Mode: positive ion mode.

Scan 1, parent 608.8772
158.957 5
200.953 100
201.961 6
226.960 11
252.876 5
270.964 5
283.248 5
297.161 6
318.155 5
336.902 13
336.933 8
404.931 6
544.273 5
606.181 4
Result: Likely inorganic or metal-containing ion. A better scan would help confirm this. Confidence 0.78. Eluted at 504 s.

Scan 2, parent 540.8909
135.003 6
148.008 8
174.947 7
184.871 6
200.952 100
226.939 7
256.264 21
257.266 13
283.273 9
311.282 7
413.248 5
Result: Likely inorganic or metal-containing ion. Confidence 0.80. Eluted at 505 s.

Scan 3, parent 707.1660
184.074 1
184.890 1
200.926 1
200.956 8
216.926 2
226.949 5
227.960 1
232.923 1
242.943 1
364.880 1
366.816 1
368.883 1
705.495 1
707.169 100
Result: Likely siloxane background ion. A better scan would help confirm this. Confidence 0.93. Eluted at 512 s.

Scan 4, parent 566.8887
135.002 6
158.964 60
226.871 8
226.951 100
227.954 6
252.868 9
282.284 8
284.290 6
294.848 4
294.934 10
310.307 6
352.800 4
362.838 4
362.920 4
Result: Likely inorganic or metal-containing ion. Confidence 0.80. Eluted at 525 s.

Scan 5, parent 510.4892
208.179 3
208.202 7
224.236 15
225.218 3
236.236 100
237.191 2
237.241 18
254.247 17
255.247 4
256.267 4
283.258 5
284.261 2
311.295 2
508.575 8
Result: Tentatively the lipid Cer 32:1;O2 (C32H63NO3, [M+H]+). A better scan would help confirm this. Confidence 0.70. Eluted at 535 s.
Peak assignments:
  254.247 C16H32NO+
  236.236 C16H30N+
  224.236 C15H30N+

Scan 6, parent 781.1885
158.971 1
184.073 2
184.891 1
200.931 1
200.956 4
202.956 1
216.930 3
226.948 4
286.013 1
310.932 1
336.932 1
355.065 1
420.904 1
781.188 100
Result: Likely siloxane background ion. A better scan would help confirm this. Confidence 0.93. Eluted at 537 s.

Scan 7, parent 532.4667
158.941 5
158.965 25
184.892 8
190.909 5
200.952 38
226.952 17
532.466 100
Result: The ion is C32H63NNaO3+. Another ion of the same compound would help confirm this. Eluted at 537 s.

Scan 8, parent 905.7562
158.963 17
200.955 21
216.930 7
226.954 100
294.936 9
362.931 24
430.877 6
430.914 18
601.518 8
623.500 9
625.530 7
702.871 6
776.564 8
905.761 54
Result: Best ion formula, uncertain: C59H101O6+. Much of the strong signal is not assigned to this ion. Eluted at 540 s.

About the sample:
Source given for the study: animalia
MS platform: maXis
Preparation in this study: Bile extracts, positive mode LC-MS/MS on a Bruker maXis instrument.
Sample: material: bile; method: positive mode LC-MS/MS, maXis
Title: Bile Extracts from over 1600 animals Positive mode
